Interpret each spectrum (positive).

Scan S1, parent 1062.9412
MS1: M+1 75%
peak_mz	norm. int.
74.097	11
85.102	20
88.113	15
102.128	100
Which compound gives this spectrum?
Tentative composition C69H124NO6+. Estimated probability 0.79. Retention time: 16.5 min. CE 40.
Peaks: 85.102 C6H13+

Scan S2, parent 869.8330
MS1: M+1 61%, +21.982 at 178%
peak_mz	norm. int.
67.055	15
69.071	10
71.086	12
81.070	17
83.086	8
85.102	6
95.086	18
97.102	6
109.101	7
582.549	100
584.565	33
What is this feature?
Fragments with one fitting formula: 109.101 C8H13+, 97.102 C7H13+, 95.086 C7H11+, 85.102 C6H13+, 83.086 C6H11+, 81.070 C6H9+, 71.086 C5H11+, 69.071 C5H9+, 67.055 C5H7+. No confident formula. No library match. Retention time: 16.5 min. CE 40.

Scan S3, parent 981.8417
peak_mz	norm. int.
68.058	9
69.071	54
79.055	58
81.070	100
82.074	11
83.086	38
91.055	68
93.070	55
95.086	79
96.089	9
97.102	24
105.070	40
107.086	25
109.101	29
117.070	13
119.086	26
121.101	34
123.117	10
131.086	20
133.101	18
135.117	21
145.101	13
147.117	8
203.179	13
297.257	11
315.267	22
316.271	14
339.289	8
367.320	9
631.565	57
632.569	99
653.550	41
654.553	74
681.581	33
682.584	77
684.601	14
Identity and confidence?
Fragments with one fitting formula: 147.117 C11H15+, 145.101 C11H13+, 135.117 C10H15+, 133.101 C10H13+, 131.086 C10H11+, 123.117 C9H15+, 121.101 C9H13+, 119.086 C9H11+, 117.070 C9H9+, 109.101 C8H13+, 107.086 C8H11+, 105.070 C8H9+, 97.102 C7H13+, 95.086 C7H11+, 93.070 C7H9+, 91.055 C7H7+, 83.086 C6H11+, 81.070 C6H9+, 79.055 C6H7+, 69.071 C5H9+. No confident formula. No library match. The spectrum may be mixed. Retention time: 16.5 min. CE 40.

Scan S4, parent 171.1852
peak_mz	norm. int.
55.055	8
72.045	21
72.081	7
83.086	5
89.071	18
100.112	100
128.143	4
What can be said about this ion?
Ion C10H23N2+, likely [M+H]+ of C10H22N2; structure open. Estimated probability 0.89. The spectrum may be mixed. Retention time: 16.5 min. CE 40.
Peaks: 55.055 C4H7+; 72.081 C4H10N+; 83.086 C6H11+; 100.112 C6H14N+; 128.143 C8H18N+

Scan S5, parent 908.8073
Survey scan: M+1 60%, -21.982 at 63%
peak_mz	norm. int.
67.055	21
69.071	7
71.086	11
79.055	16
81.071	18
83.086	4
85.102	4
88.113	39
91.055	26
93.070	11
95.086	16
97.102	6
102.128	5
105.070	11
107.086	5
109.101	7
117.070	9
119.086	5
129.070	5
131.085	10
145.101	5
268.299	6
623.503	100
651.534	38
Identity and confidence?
Tentative composition C59H106NO5+. This ion alone may not settle the call. Estimated probability 0.75. Retention time: 16.5 min. CE 40.
Peaks: 67.055 C5H7+; 69.071 C5H9+; 71.086 C5H11+; 79.055 C6H7+; 81.071 C6H9+; 83.086 C6H11+; 85.102 C6H13+; 88.113 C5H14N+; 91.055 C7H7+; 93.070 C7H9+; 95.086 C7H11+; 97.102 C7H13+; 102.128 C6H16N+; 105.070 C8H9+; 107.086 C8H11+; 109.101 C8H13+; 117.070 C9H9+; 119.086 C9H11+; 129.070 C10H9+; 131.085 C10H11+; 145.101 C11H13+; 268.299 C18H38N+; 623.503 C41H67O4+; 651.534 C43H71O4+

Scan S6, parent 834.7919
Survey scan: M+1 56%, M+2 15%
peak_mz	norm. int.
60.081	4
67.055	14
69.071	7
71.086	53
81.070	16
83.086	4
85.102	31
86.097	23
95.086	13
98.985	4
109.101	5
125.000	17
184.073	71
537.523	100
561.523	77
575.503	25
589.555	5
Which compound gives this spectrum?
Fragments with one fitting formula: 95.086 C7H11+, 86.097 C5H12N+, 85.102 C6H13+, 81.070 C6H9+, 71.086 C5H11+, 69.071 C5H9+, 67.055 C5H7+. No confident formula. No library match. Retention time: 16.5 min. CE 40.

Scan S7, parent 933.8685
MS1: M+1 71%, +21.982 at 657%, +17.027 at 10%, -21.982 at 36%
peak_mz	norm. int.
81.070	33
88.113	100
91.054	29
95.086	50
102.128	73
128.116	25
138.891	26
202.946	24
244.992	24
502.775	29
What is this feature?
Composition C59H114NO6+; not identified further. Likely class: Glycerolipids. The selected precursor is its M+1 isotope peak. Estimated probability 0.93. Retention time: 16.5 min. CE 40.

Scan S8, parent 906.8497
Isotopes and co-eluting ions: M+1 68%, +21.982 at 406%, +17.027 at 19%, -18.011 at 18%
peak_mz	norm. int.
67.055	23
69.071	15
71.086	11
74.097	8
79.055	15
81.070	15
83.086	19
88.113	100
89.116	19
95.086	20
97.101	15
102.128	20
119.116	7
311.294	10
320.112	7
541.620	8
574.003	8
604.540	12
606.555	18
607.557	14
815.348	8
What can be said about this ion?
Tentative composition C57H112NO6+. Estimated probability 0.71. Retention time: 16.5 min. CE 40.
Peaks: 67.055 C5H7+; 69.071 C5H9+; 71.086 C5H11+; 79.055 C6H7+; 81.070 C6H9+; 83.086 C6H11+; 95.086 C7H11+; 97.101 C7H13+; 311.294 C20H39O2+

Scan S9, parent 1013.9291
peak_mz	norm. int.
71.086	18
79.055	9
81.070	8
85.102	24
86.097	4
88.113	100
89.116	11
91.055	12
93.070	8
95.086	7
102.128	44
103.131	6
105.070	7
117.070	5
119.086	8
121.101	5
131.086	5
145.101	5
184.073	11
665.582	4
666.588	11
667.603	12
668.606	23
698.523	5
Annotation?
Composition C65H122NO6+; not identified further. Likely class: Glycerolipids. The selected precursor is its M+1 isotope peak. Estimated probability 0.90. The spectrum may be mixed. Retention time: 16.5 min. CE 40.

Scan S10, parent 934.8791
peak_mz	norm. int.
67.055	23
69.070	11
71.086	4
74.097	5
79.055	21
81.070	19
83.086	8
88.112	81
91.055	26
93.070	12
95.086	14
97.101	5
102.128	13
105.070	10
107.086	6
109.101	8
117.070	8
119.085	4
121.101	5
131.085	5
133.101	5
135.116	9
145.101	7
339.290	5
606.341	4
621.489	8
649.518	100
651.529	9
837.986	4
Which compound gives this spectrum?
Composition C59H116NO6+; not identified further. Likely class: Glycerolipids. This scan alone may not settle the call. Estimated probability 0.90. The spectrum may be mixed. Retention time: 16.5 min. CE 40.
Peaks: 67.055 C5H7+; 69.070 C5H9+; 71.086 C5H11+; 79.055 C6H7+; 81.070 C6H9+; 83.086 C6H11+; 91.055 C7H7+; 93.070 C7H9+; 95.086 C7H11+; 97.101 C7H13+; 105.070 C8H9+; 107.086 C8H11+; 109.101 C8H13+; 117.070 C9H9+; 119.085 C9H11+; 121.101 C9H13+; 131.085 C10H11+; 133.101 C10H13+; 339.290 C21H39O3+

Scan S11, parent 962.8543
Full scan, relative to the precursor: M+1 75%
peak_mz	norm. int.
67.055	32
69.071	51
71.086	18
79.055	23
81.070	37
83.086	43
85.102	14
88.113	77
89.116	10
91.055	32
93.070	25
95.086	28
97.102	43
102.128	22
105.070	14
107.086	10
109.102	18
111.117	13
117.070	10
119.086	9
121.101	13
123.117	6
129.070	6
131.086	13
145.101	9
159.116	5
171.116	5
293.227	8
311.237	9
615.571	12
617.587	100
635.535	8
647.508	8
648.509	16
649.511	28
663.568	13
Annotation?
Tentative composition C63H112NO5+. Estimated probability 0.56. Retention time: 16.5 min. CE 40.
Peaks: 67.055 C5H7+; 69.071 C5H9+; 71.086 C5H11+; 79.055 C6H7+; 81.070 C6H9+; 83.086 C6H11+; 85.102 C6H13+; 91.055 C7H7+; 93.070 C7H9+; 95.086 C7H11+; 97.102 C7H13+; 105.070 C8H9+; 107.086 C8H11+; 109.102 C8H13+; 111.117 C8H15+; 117.070 C9H9+; 119.086 C9H11+; 121.101 C9H13+; 123.117 C9H15+; 129.070 C10H9+; 131.086 C10H11+; 145.101 C11H13+; 293.227 C22H29+; 311.237 C22H31O+; 615.571 C41H75O3+; 617.587 C41H77O3+; 648.509 C43H68O4+•; 649.511 C42H67NO4+•

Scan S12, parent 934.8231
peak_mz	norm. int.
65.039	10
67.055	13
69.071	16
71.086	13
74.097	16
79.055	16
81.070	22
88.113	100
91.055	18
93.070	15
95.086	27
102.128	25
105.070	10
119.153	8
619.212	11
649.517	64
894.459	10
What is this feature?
Tentative composition C61H108NO5+. Estimated probability 0.85. The spectrum may be mixed. Retention time: 16.6 min. CE 40.
Peaks: 65.039 C5H5+; 67.055 C5H7+; 69.071 C5H9+; 71.086 C5H11+; 79.055 C6H7+; 81.070 C6H9+; 91.055 C7H7+; 93.070 C7H9+; 95.086 C7H11+; 105.070 C8H9+

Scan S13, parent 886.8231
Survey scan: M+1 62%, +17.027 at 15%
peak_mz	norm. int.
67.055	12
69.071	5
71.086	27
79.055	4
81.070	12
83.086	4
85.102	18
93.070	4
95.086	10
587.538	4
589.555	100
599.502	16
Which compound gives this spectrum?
Tentative composition C57H108NO5+. Retention time: 16.6 min. CE 40.
Peaks: 67.055 C5H7+; 69.071 C5H9+; 71.086 C5H11+; 79.055 C6H7+; 81.070 C6H9+; 83.086 C6H11+; 85.102 C6H13+; 93.070 C7H9+; 95.086 C7H11+; 587.538 C39H71O3+; 589.555 C39H73O3+

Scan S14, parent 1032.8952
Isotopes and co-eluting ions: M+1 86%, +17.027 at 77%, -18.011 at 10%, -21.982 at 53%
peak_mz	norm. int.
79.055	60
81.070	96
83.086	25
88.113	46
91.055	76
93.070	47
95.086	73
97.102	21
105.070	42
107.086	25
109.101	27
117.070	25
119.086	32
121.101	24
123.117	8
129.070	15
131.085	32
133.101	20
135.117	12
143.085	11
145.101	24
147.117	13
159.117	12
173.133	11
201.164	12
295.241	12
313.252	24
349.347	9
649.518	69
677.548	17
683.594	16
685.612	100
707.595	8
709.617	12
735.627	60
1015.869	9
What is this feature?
Tentative composition C67H118NO6+. Estimated probability 0.89. Retention time: 16.6 min. CE 40.
Peaks: 79.055 C6H7+; 81.070 C6H9+; 83.086 C6H11+; 91.055 C7H7+; 93.070 C7H9+; 95.086 C7H11+; 97.102 C7H13+; 105.070 C8H9+; 107.086 C8H11+; 109.101 C8H13+; 117.070 C9H9+; 119.086 C9H11+; 121.101 C9H13+; 123.117 C9H15+; 129.070 C10H9+; 131.085 C10H11+; 133.101 C10H13+; 135.117 C10H15+; 143.085 C11H11+; 145.101 C11H13+; 147.117 C11H15+; 159.117 C12H15+; 173.133 C13H17+; 201.164 C15H21+; 295.241 C22H31+; 349.347 C24H45O+; 649.518 C43H69O4+; 685.612 C45H81O4+; 707.595 C47H79O4+; 709.617 C47H81O4+; 735.627 C49H83O4+; 1015.869 C67H115O6+

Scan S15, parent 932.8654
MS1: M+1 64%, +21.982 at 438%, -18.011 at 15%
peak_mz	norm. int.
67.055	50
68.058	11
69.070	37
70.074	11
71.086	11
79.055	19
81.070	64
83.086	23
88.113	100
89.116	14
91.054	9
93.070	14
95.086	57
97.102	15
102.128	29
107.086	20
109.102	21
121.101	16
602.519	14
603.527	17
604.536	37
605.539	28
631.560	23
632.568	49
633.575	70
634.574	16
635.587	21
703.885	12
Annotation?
Tentative composition C59H114NO6+. Estimated probability 0.83. Retention time: 16.6 min. CE 40.
Peaks: 67.055 C5H7+; 69.070 C5H9+; 71.086 C5H11+; 79.055 C6H7+; 81.070 C6H9+; 83.086 C6H11+; 91.054 C7H7+; 93.070 C7H9+; 95.086 C7H11+; 97.102 C7H13+; 107.086 C8H11+; 109.102 C8H13+; 121.101 C9H13+; 603.527 C38H69NO4+•; 605.539 C38H71NO4+•; 633.575 C40H75NO4+•

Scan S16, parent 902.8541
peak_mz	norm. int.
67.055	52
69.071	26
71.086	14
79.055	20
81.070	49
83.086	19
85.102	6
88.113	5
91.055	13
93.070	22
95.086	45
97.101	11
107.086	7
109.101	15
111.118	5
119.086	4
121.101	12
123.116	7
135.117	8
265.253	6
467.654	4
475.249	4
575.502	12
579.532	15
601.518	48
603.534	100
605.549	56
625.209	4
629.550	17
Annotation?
Tentative composition C58H112NO5+. The spectrum may be mixed. Retention time: 16.6 min. CE 40.
Peaks: 67.055 C5H7+; 69.071 C5H9+; 71.086 C5H11+; 79.055 C6H7+; 81.070 C6H9+; 83.086 C6H11+; 85.102 C6H13+; 91.055 C7H7+; 93.070 C7H9+; 95.086 C7H11+; 97.101 C7H13+; 107.086 C8H11+; 109.101 C8H13+; 111.118 C8H15+; 119.086 C9H11+; 121.101 C9H13+; 123.116 C9H15+; 135.117 C10H15+; 265.253 C18H33O+; 575.502 C37H67O4+; 603.534 C39H71O4+; 605.549 C39H73O4+

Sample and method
Sample origin: Mus musculus
MS platform: Thermo Q Exactive Plus Orbitrap
Treatment: sham surgery (control)
Material: heart
Method: positive ion mode, reversed phase C18
Time: 3 days post-surgery
Genotype: Fgf21 floxed control (wild type)
This injection: timepoint: 3 Days
Data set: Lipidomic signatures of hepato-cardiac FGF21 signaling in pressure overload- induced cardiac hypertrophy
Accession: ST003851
